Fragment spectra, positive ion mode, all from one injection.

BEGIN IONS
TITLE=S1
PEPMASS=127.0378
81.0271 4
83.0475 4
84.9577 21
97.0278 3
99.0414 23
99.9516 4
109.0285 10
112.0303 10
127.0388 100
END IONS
Precursor loses CH2O to 97.0278, CO2 to 83.0475. Retention 8.0 min.

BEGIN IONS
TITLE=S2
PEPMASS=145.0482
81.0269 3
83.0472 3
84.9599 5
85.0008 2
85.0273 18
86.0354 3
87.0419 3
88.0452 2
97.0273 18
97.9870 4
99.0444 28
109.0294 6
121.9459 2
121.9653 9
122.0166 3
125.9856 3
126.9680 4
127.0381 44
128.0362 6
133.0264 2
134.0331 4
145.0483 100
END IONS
Precursor loses H2O to 127.0381, C2H4O2 to 85.0273. Tentative formulas, best first: C6H9O4+, score 0.91. The first would be C6H8O4 as [M+H]+. If C6H9O4+: main product ions: 127.0381 C6H7O3+, 109.0294 C6H5O2+, 99.0444 C5H7O2+, 97.0273 C5H5O2+, 85.0273 C4H5O2+. Retention 8.0 min.

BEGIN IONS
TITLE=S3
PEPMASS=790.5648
85.1004 4 C6H13+
97.0665 4
123.1132 5
135.1183 5
184.0771 20
185.0835 4
265.2592 8
317.0045 4
352.2857 5 C21H38NO3+
456.9627 5
579.8098 4
603.3641 5 C31H56O9P+ loss of C11H25NO
603.5233 14
605.5501 100 C39H73O4+ loss of C3H8NO6P
606.5563 31
607.5586 12
713.4541 4
787.6664 7
788.1400 4
788.5455 7
788.6093 8
790.5577 19 C42H81NO10P+ precursor
END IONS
Tentative composition C42H81NO10P+. (p = 0.57). Retention 8.1 min.

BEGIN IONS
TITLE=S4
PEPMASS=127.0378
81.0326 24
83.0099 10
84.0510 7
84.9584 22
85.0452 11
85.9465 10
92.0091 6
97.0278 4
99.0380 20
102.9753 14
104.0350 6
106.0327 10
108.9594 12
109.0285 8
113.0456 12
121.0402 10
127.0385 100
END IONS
Tentative composition C6H7O3+. Possibly formed in the source. Retention 8.1 min.

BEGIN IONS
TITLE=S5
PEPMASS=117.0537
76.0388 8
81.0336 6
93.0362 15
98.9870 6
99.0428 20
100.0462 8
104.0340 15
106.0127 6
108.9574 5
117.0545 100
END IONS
Tentative composition C5H9O3+. Retention 8.3 min.

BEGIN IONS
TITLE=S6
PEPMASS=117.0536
76.0387 4
81.0332 8 C5H5O+ loss of 2 H2O
88.0412 8
97.9984 5
99.0436 32 C5H7O2+ loss of H2O
117.0541 100 C5H9O3+ precursor
END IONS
Tentative composition C5H9O3+. (p = 0.64). Retention 8.3 min.

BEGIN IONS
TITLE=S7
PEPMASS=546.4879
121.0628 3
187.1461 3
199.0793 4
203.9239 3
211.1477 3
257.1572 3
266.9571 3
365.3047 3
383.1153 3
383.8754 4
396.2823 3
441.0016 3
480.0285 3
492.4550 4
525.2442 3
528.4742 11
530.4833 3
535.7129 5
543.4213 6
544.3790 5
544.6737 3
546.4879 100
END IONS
Precursor loses H2O to 528.4742, 3 H2O to 492.4550. Retention 8.3 min.

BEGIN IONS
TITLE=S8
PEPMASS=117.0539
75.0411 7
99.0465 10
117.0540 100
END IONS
Tentative composition C5H9O3+. This scan alone may not settle the call. Retention 8.3 min.

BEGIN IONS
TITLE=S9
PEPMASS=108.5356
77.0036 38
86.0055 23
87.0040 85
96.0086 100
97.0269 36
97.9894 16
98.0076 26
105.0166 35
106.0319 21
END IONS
Unknown. Retention 8.3 min.

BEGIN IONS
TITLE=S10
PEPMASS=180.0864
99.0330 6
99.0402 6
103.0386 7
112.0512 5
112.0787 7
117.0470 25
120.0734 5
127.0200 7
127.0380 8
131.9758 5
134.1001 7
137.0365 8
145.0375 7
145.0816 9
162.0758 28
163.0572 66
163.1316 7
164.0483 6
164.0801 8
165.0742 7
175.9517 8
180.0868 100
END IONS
The ion is C6H14NO5+. This scan alone may not settle the call. Retention 8.4 min.

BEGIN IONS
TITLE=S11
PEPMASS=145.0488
81.0281 8
83.0093 3
83.0475 2 C5H7O+ loss of CH2O3
84.0519 5
84.9588 6
85.0275 9 C4H5O2+ loss of C2H4O2
87.0421 4
97.0277 6 C5H5O2+ loss of CH4O2
99.0421 18
100.0474 3
102.0530 3
102.9691 3
103.0582 4
109.0270 5 C6H5O2+ loss of 2 H2O
117.0527 5
121.9431 5
121.9657 10
126.0255 2
127.0375 43 C6H7O3+ loss of H2O
131.9364 2
145.0497 100 C6H9O4+ precursor
END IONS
Tentative composition C6H9O4+. This scan alone may not settle the call. (p = 0.76). Retention 8.5 min.

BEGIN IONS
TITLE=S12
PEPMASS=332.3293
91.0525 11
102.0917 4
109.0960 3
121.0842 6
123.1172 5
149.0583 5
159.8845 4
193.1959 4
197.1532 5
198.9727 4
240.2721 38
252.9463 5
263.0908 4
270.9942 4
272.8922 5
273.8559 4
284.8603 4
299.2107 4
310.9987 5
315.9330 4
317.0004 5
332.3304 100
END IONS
Tentative composition C23H42N+. Retention 8.5 min.

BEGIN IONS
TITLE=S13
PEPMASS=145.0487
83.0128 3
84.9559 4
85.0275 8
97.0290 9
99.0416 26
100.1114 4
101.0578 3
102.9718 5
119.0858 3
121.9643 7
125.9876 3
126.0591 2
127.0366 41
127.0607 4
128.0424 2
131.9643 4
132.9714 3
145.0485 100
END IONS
Tentative composition C6H9O4+. This scan alone may not settle the call. Retention 8.5 min.

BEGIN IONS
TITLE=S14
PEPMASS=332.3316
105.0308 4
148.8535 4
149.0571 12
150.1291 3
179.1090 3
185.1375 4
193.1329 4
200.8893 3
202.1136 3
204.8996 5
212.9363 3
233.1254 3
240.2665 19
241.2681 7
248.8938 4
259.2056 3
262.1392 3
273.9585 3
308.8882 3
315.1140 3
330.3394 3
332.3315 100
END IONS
Tentatively Benzyl-dimethyl-tetradecylammonium, CCCCCCCCCCCCCC[N+](C)(C)Cc1ccccc1 or a related isomer (C23H42N, [M]+). Retention 8.5 min.

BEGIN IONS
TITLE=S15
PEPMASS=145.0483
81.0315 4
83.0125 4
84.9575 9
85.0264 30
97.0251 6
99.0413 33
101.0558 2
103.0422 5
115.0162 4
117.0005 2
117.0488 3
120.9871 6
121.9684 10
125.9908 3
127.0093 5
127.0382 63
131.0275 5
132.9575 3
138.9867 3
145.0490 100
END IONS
Tentative composition C6H9O4+. This scan alone may not settle the call. Retention 8.5 min.

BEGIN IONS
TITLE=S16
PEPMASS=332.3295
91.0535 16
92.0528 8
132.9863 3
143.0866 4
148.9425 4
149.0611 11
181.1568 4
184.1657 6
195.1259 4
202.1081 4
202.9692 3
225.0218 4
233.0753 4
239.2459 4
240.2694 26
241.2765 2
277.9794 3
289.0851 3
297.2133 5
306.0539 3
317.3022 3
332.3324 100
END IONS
Benzyl-dimethyl-tetradecylammonium, CCCCCCCCCCCCCC[N+](C)(C)Cc1ccccc1 or a close isomer (C23H42N, [M]+). Retention 8.5 min.

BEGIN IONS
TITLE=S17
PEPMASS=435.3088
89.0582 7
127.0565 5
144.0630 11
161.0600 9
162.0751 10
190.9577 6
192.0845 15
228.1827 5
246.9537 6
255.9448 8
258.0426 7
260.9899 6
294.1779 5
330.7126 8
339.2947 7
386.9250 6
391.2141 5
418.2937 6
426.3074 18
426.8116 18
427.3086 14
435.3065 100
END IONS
By mass alone: 89.0582 C4H9O2+. Possible markers: 89.0582 (polyethylene glycol unit). Retention 8.5 min.

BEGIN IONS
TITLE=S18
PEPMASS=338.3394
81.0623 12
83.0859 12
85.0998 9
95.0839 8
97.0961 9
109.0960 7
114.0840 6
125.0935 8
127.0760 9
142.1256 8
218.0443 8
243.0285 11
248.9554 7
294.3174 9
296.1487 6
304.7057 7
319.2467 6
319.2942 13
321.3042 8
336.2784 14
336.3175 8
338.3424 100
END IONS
Tentative composition C22H44NO+. This scan alone may not settle the call. Retention 8.6 min.

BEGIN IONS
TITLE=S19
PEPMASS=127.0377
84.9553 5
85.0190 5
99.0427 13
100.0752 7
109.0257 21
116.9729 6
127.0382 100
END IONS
The ion is C6H7O3+. This scan alone may not settle the call. Retention 8.7 min.

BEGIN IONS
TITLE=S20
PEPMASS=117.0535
99.0444 63 C5H7O2+ loss of H2O
100.0434 9
104.0361 11
117.0543 100 C5H9O3+ precursor
END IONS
Likely formula C5H8O3 ([M+H]+, ion C5H9O3+). This scan alone may not settle the call. (p = 0.78). Retention 8.8 min.
Chance of each structure for C5H8O3 [M+H]+: Levulinic acid, CC(=O)CCC(=O)O: 21%; 3-Oxopentanoic acid, CCC(=O)CC(=O)O: 3%; not listed: 76%

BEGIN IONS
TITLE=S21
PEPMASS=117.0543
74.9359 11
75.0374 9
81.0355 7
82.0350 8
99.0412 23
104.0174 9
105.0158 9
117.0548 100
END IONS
Tentative composition C5H9O3+. Retention 8.8 min.

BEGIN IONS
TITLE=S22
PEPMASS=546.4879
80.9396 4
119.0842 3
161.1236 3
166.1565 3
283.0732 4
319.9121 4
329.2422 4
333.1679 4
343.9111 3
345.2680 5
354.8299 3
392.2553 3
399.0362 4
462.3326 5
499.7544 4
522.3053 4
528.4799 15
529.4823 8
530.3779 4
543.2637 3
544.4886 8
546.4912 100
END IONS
Tentative composition C35H64NO3+. Retention 8.8 min.

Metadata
Organism: Homo sapiens
Instrument: maXis
This injection: a blank or control run
Run details: extract: ethyl acetate and methanol; clinical group: cystic fibrosis; material: sputum; method: Bruker maXis Impact II, C18 reversed-phase LC-MS/MS
Data set: Longitudinal CF Sputum Samples
